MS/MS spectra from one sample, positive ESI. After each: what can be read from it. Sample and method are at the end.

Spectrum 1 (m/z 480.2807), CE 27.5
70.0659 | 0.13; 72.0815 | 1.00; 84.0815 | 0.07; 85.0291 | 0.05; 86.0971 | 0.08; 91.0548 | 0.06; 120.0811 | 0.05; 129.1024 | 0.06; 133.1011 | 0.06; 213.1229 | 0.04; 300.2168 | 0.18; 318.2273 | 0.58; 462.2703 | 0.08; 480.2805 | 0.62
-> Ion C22H42NO10+, likely [M+H]+ of C22H41NO10; structure open. Class: Fatty Acyls. (p = 0.78).
Annotated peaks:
  70.0659 C4H8N+
  72.0815 C4H10N+
  84.0815 C5H10N+
  85.0291 C4H5O2+
  86.0971 C5H12N+
  91.0548 C7H7+
  120.0811 C8H10N+
  133.1011 C10H13+
  300.2168 C16H30NO4+ (C6H12O6 lost)
  318.2273 C16H32NO5+ (C6H10O5 lost)
  462.2703 C22H40NO9+ (H2O lost)
  480.2805 precursor

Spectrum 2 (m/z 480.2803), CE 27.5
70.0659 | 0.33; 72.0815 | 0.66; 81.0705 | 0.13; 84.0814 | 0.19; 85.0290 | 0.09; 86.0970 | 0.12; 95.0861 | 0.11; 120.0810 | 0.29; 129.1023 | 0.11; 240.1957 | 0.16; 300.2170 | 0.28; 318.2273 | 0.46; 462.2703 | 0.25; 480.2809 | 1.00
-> Ion C22H42NO10+, likely [M+H]+ of C22H41NO10; structure open. Class: Fatty Acyls. (p = 0.77).
Annotated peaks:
  70.0659 C4H8N+
  72.0815 C4H10N+
  81.0705 C6H9+
  84.0814 C5H10N+
  85.0290 C4H5O2+
  86.0970 C5H12N+
  95.0861 C7H11+
  120.0810 C8H10N+
  240.1957 C14H26NO2+
  300.2170 C16H30NO4+ (C6H12O6 lost)
  318.2273 C16H32NO5+ (C6H10O5 lost)
  462.2703 C22H40NO9+ (H2O lost)
  480.2809 precursor

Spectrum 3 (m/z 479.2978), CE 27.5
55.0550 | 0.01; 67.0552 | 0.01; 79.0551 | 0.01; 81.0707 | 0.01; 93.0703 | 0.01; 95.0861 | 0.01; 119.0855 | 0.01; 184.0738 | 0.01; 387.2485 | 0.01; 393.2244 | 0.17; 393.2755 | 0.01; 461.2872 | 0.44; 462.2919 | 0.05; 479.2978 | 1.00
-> Best ion formula, uncertain: C25H44NaO7+. This spectrum alone may not be enough to confirm it. (p = 0.60).
Annotated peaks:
  393.2244 C20H34NaO6+ (C5H10O lost)
  461.2872 C25H42NaO6+ (H2O lost)
  479.2978 precursor
